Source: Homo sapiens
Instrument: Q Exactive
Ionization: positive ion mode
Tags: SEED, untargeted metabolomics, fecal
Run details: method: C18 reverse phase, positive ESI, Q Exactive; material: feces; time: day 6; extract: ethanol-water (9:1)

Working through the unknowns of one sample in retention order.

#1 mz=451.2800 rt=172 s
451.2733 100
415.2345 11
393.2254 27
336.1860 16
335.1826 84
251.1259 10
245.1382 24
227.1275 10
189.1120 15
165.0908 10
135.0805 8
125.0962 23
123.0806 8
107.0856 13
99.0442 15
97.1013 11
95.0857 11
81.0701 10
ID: Small ions: 107.0856 C8H11+, 97.1013 C7H13+, 95.0857 C7H11+, 81.0701 C6H9+. No confident formula. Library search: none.

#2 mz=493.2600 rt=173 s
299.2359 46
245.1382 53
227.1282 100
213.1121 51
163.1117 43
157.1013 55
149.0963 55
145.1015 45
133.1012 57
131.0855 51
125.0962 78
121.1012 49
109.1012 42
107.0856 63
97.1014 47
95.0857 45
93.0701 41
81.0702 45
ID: Small ions: 157.1013 C12H13+, 145.1015 C11H13+, 133.1012 C10H13+, 131.0855 C10H11+, 121.1012 C9H13+, 109.1012 C8H13+, 107.0856 C8H11+, 97.1014 C7H13+, 95.0857 C7H11+, 93.0701 C7H9+, 81.0702 C6H9+. Ranked ion formulas (unconfirmed): C30H37O6+ (score 0.21, explains 96%). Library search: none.

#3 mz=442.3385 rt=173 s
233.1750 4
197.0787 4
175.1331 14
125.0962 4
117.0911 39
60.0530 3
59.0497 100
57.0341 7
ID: Likely PPG (7), CC(O)COC(C)COC(C)COC(C)COC(C)COC(C)COC(C)CO (C21H44O8, [M+NH4]+). Likely class: Organooxygen compounds. Estimated probability 0.71.
Structure candidates for C21H44O8 [M+NH4]+, most likely first: PPG (7), CC(O)COC(C)COC(C)COC(C)COC(C)COC(C)COC(C)CO, p=0.71; CC(O)COCC(C)OCC(C)OCC(C)OCC(C)OCC(C)OCC(C)O, p=0.05; other, p=0.24
Peak formulas, by exact mass: 175.1331: C9H19O3+; 117.0911: C6H13O2+; 59.0497: C3H7O+; 57.0341: C3H5O+

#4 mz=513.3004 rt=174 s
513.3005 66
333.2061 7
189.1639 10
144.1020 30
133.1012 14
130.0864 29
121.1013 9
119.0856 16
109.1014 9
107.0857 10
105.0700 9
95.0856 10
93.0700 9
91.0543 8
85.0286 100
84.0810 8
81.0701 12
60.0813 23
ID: Small ions: 133.1012 C10H13+, 121.1013 C9H13+, 119.0856 C9H11+, 109.1014 C8H13+, 107.0857 C8H11+, 105.0700 C8H9+, 95.0856 C7H11+, 93.0700 C7H9+, 91.0543 C7H7+, 85.0286 C4H5O2+, 84.0810 C5H10N+, 81.0701 C6H9+, 60.0813 C3H10N+. Often a marker: 85.0286 (the acylcarnitine marker); isomers are possible. Ranked ion formulas (unconfirmed): C22H45N2O11+ (score 0.13, explains 96%). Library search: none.

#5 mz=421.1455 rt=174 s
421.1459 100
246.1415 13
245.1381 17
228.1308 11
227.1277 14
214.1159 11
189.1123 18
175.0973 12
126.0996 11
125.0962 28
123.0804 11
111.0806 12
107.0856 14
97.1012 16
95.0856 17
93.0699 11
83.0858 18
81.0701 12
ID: Best ion formula, uncertain: C19H26NaO9+. Another ion of the same compound would help confirm this. Estimated probability 0.72.
Peak formulas, by exact mass: 421.1459: C19H26NaO9+ (precursor); 245.1381: C12H21O5+; 227.1277: C12H19O4+; 189.1123: C9H17O4+; 175.0973: C8H15O4+; 125.0962: C8H13O+; 123.0804: C8H11O+; 111.0806: C7H11O+; 107.0856: C8H11+; 97.1012: C7H13+; 95.0856: C7H11+; 93.0699: C7H9+; 83.0858: C6H11+; 81.0701: C6H9+

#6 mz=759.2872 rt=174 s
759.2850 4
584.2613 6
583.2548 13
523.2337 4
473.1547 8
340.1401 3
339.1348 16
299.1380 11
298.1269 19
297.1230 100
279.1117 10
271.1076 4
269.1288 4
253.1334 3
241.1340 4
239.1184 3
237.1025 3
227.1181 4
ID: C39H43N4O12+; most likely C39H42N4O12 as [M+H]+. No structure assigned. Likely class: Tetrapyrroles and derivatives. Estimated probability 0.88.
Peak formulas, by exact mass: 759.2850: C39H43N4O12+ (precursor); 339.1348: C19H19N2O4+; 299.1380: C17H19N2O3+; 297.1230: C17H17N2O3+; 279.1117: C17H15N2O2+; 271.1076: C15H15N2O3+; 269.1288: C16H17N2O2+; 241.1340: C15H17N2O+; 227.1181: C14H15N2O+

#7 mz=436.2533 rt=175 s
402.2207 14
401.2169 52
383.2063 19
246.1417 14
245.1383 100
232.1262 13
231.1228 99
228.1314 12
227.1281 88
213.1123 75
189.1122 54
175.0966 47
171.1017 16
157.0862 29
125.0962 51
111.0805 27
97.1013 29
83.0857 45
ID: Best ion formula, uncertain: C20H38NO9+.
Peak formulas, by exact mass: 401.2169: C20H33O8+; 383.2063: C20H31O7+; 245.1383: C12H21O5+; 231.1228: C11H19O5+; 227.1281: C12H19O4+; 213.1123: C11H17O4+; 189.1122: C9H17O4+; 175.0966: C8H15O4+; 171.1017: C9H15O3+; 157.0862: C8H13O3+; 125.0962: C8H13O+; 111.0805: C7H11O+; 97.1013: C7H13+; 83.0857: C6H11+

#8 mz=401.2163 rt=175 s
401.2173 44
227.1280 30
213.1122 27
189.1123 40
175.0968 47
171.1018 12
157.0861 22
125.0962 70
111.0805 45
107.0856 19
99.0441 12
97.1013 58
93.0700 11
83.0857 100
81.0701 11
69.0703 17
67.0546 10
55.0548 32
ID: Best ion formula, uncertain: C20H33O8+. Estimated probability 0.70.
Peak formulas, by exact mass: 401.2173: C20H33O8+ (precursor); 227.1280: C12H19O4+; 213.1122: C11H17O4+; 189.1123: C9H17O4+; 175.0968: C8H15O4+; 171.1018: C9H15O3+; 157.0861: C8H13O3+; 125.0962: C8H13O+; 111.0805: C7H11O+; 107.0856: C8H11+; 99.0441: C5H7O2+; 97.1013: C7H13+; 93.0700: C7H9+; 83.0857: C6H11+; 81.0701: C6H9+; 69.0703: C5H9+; 67.0546: C5H7+; 55.0548: C4H7+

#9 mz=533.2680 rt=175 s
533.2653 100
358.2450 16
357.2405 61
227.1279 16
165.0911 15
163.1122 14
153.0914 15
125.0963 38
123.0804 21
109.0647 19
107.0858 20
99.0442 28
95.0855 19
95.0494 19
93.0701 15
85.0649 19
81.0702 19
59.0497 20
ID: Small ions: 163.1122 C11H15O+, 107.0858 C8H11+, 95.0855 C7H11+, 93.0701 C7H9+, 81.0702 C6H9+, 59.0497 C3H7O+. Ranked ion formulas (unconfirmed): C36H37O4+ (score 0.24, explains 96%). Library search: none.

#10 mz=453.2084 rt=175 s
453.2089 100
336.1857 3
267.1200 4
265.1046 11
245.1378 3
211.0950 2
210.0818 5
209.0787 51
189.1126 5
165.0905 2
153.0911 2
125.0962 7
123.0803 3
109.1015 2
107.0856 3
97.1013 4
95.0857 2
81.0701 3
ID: C21H34NaO9+; most likely C21H34O9 as [M+Na]+. No structure assigned. Estimated probability 0.88.
Peak formulas, by exact mass: 453.2089: C21H34NaO9+ (precursor); 267.1200: C12H20NaO5+; 265.1046: C12H18NaO5+; 211.0950: C9H16NaO4+; 209.0787: C9H14NaO4+; 189.1126: C9H17O4+; 153.0911: C9H13O2+; 125.0962: C8H13O+; 123.0803: C8H11O+; 107.0856: C8H11+; 97.1013: C7H13+; 81.0701: C6H9+

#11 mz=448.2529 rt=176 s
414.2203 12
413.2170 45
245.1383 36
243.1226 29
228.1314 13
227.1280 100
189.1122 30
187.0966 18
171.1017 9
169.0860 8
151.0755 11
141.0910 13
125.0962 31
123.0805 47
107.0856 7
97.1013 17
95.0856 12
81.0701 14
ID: Best ion formula, uncertain: C21H38NO9+.
Peak formulas, by exact mass: 413.2170: C21H33O8+; 245.1383: C12H21O5+; 243.1226: C12H19O5+; 227.1280: C12H19O4+; 189.1122: C9H17O4+; 187.0966: C9H15O4+; 171.1017: C9H15O3+; 169.0860: C9H13O3+; 151.0755: C9H11O2+; 141.0910: C8H13O2+; 125.0962: C8H13O+; 123.0805: C8H11O+; 107.0856: C8H11+; 97.1013: C7H13+; 95.0856: C7H11+; 81.0701: C6H9+

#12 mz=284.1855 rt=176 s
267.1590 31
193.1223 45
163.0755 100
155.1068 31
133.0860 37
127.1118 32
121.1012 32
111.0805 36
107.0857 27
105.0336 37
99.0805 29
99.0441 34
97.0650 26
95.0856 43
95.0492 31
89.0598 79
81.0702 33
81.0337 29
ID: C15H26NO4+; most likely C15H22O4 as [M+NH4]+. No structure assigned. A better scan would help confirm this. Estimated probability 0.86.
Peak formulas, by exact mass: 267.1590: C15H23O4+; 193.1223: C12H17O2+; 155.1068: C9H15O2+; 127.1118: C8H15O+; 121.1012: C9H13+; 111.0805: C7H11O+; 107.0857: C8H11+; 105.0336: C7H5O+; 99.0805: C6H11O+; 99.0441: C5H7O2+; 97.0650: C6H9O+; 95.0856: C7H11+; 95.0492: C6H7O+; 81.0702: C6H9+; 81.0337: C5H5O+

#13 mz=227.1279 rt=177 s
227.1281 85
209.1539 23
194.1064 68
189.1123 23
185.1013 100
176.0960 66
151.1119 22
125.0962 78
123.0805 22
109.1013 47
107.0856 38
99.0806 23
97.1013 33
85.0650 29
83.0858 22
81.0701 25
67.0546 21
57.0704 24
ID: Ion formula C12H19O4+; adduct and structure open. A better scan would help confirm this. Estimated probability 0.97.
Peak formulas, by exact mass: 227.1281: C12H19O4+ (precursor); 189.1123: C9H17O4+; 151.1119: C10H15O+; 125.0962: C8H13O+; 123.0805: C8H11O+; 109.1013: C8H13+; 107.0856: C8H11+; 99.0806: C6H11O+; 97.1013: C7H13+; 85.0650: C5H9O+; 83.0858: C6H11+; 81.0701: C6H9+; 67.0546: C5H7+; 57.0704: C4H9+

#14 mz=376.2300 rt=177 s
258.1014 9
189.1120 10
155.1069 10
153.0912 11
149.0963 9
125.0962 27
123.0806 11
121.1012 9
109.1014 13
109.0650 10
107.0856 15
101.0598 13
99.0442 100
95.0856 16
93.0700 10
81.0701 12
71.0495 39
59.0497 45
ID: Small ions: 121.1012 C9H13+, 109.1014 C8H13+, 107.0856 C8H11+, 95.0856 C7H11+, 93.0700 C7H9+, 81.0701 C6H9+, 71.0495 C4H7O+, 59.0497 C3H7O+. Ranked ion formulas (unconfirmed): C22H34NO2S+ (score 0.14, explains 92%). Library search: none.

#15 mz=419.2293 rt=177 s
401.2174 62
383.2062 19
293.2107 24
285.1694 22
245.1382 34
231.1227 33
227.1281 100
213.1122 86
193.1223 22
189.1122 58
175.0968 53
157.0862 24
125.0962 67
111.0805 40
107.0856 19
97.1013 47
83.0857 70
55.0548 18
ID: Best ion formula, uncertain: C20H35O9+.
Peak formulas, by exact mass: 401.2174: C20H33O8+; 383.2062: C20H31O7+; 293.2107: C18H29O3+; 285.1694: C15H25O5+; 245.1382: C12H21O5+; 231.1227: C11H19O5+; 227.1281: C12H19O4+; 213.1122: C11H17O4+; 193.1223: C12H17O2+; 189.1122: C9H17O4+; 175.0968: C8H15O4+; 157.0862: C8H13O3+; 125.0962: C8H13O+; 111.0805: C7H11O+; 107.0856: C8H11+; 97.1013: C7H13+; 83.0857: C6H11+; 55.0548: C4H7+

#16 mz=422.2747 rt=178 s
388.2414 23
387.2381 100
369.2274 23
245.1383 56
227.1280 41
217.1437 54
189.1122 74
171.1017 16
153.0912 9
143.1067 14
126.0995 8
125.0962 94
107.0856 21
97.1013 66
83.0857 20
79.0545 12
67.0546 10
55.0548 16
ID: Best ion formula, uncertain: C20H40NO8+.
Peak formulas, by exact mass: 387.2381: C20H35O7+; 369.2274: C20H33O6+; 245.1383: C12H21O5+; 227.1280: C12H19O4+; 217.1437: C11H21O4+; 189.1122: C9H17O4+; 171.1017: C9H15O3+; 153.0912: C9H13O2+; 143.1067: C8H15O2+; 125.0962: C8H13O+; 107.0856: C8H11+; 97.1013: C7H13+; 83.0857: C6H11+; 79.0545: C6H7+; 67.0546: C5H7+; 55.0548: C4H7+

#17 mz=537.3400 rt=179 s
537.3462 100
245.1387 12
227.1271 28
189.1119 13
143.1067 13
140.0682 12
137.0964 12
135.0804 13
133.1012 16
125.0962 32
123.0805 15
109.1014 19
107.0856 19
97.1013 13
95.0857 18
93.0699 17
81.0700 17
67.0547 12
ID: Best ion formula, uncertain: C30H49O8+. A better scan would help confirm this. Estimated probability 0.75.
Peak formulas, by exact mass: 537.3462: C30H49O8+ (precursor); 245.1387: C12H21O5+; 227.1271: C12H19O4+; 189.1119: C9H17O4+; 143.1067: C8H15O2+; 137.0964: C9H13O+; 135.0804: C9H11O+; 133.1012: C10H13+; 125.0962: C8H13O+; 123.0805: C8H11O+; 109.1014: C8H13+; 107.0856: C8H11+; 97.1013: C7H13+; 95.0857: C7H11+; 93.0699: C7H9+; 81.0700: C6H9+; 67.0547: C5H7+

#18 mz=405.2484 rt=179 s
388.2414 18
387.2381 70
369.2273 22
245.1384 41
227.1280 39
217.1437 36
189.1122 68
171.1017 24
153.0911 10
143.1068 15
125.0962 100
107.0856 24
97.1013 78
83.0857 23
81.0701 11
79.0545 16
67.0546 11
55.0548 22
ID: Best ion formula, uncertain: C20H37O8+.
Peak formulas, by exact mass: 387.2381: C20H35O7+; 369.2273: C20H33O6+; 245.1384: C12H21O5+; 227.1280: C12H19O4+; 217.1437: C11H21O4+; 189.1122: C9H17O4+; 171.1017: C9H15O3+; 153.0911: C9H13O2+; 143.1068: C8H15O2+; 125.0962: C8H13O+; 107.0856: C8H11+; 97.1013: C7H13+; 83.0857: C6H11+; 81.0701: C6H9+; 79.0545: C6H7+; 67.0546: C5H7+; 55.0548: C4H7+

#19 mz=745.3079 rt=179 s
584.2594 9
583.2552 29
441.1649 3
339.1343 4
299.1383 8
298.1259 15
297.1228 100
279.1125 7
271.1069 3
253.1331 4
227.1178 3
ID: Best ion formula, uncertain: C39H45N4O11+. Estimated probability 0.66.
Peak formulas, by exact mass: 583.2552: C33H35N4O6+; 339.1343: C19H19N2O4+; 299.1383: C17H19N2O3+; 297.1228: C17H17N2O3+; 279.1125: C17H15N2O2+; 253.1331: C16H17N2O+

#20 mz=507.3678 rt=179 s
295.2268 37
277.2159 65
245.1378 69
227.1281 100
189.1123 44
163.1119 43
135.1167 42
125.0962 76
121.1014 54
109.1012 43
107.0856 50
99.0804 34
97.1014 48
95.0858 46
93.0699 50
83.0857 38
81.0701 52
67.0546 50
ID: Best ion formula, uncertain: C30H51O6+. Estimated probability 0.77.
Peak formulas, by exact mass: 295.2268: C18H31O3+; 277.2159: C18H29O2+; 245.1378: C12H21O5+; 227.1281: C12H19O4+; 189.1123: C9H17O4+; 163.1119: C11H15O+; 135.1167: C10H15+; 125.0962: C8H13O+; 121.1014: C9H13+; 109.1012: C8H13+; 107.0856: C8H11+; 99.0804: C6H11O+; 97.1014: C7H13+; 95.0858: C7H11+; 93.0699: C7H9+; 83.0857: C6H11+; 81.0701: C6H9+; 67.0546: C5H7+

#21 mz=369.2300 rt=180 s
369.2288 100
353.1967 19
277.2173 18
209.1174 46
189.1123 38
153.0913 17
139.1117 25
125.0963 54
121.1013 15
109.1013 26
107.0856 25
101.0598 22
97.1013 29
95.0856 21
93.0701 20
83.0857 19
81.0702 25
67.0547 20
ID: Small ions: 121.1013 C9H13+, 109.1013 C8H13+, 107.0856 C8H11+, 97.1013 C7H13+, 95.0856 C7H11+, 93.0701 C7H9+, 83.0857 C6H11+, 81.0702 C6H9+, 67.0547 C5H7+. No confident formula. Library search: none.

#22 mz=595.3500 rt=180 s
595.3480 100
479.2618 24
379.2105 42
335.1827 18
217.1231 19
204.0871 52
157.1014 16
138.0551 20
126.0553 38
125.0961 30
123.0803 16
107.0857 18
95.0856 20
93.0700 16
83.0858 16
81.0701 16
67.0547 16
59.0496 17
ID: Small ions: 157.1014 C12H13+, 107.0857 C8H11+, 95.0856 C7H11+, 93.0700 C7H9+, 83.0858 C6H11+, 81.0701 C6H9+, 67.0547 C5H7+, 59.0496 C3H7O+. No confident formula. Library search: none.

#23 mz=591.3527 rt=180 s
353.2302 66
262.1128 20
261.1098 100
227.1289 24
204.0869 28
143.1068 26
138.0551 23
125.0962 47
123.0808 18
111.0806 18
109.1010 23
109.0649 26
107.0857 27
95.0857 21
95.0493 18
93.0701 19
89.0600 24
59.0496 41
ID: Small ions: 109.1010 C8H13+, 107.0857 C8H11+, 95.0857 C7H11+, 93.0701 C7H9+, 89.0600 C4H9O2+, 59.0496 C3H7O+. Often a marker: 89.0600 (polyethylene glycol unit); isomers are possible. No confident formula. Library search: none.

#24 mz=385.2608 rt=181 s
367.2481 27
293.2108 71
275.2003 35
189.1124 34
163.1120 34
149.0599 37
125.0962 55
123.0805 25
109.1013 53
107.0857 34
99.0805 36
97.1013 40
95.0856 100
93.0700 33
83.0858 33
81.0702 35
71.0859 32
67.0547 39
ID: Best ion formula, uncertain: C21H37O6+. Estimated probability 0.56.
Peak formulas, by exact mass: 367.2481: C21H35O5+; 293.2108: C18H29O3+; 275.2003: C18H27O2+; 189.1124: C9H17O4+; 163.1120: C11H15O+; 149.0599: C9H9O2+; 125.0962: C8H13O+; 123.0805: C8H11O+; 109.1013: C8H13+; 107.0857: C8H11+; 99.0805: C6H11O+; 97.1013: C7H13+; 95.0856: C7H11+; 93.0700: C7H9+; 83.0858: C6H11+; 81.0702: C6H9+; 71.0859: C5H11+; 67.0547: C5H7+

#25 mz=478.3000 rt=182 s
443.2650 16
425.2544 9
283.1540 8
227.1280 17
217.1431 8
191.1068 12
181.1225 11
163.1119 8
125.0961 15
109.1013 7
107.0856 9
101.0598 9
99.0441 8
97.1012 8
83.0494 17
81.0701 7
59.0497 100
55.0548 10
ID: C23H44NO9+; most likely C23H40O9 as [M+NH4]+. No structure assigned. Estimated probability 0.86.
Peak formulas, by exact mass: 443.2650: C23H39O8+; 425.2544: C23H37O7+; 227.1280: C12H19O4+; 217.1431: C11H21O4+; 191.1068: C12H15O2+; 181.1225: C11H17O2+; 163.1119: C11H15O+; 125.0961: C8H13O+; 109.1013: C8H13+; 107.0856: C8H11+; 101.0598: C5H9O2+; 99.0441: C5H7O2+; 97.1012: C7H13+; 83.0494: C5H7O+; 81.0701: C6H9+; 59.0497: C3H7O+; 55.0548: C4H7+
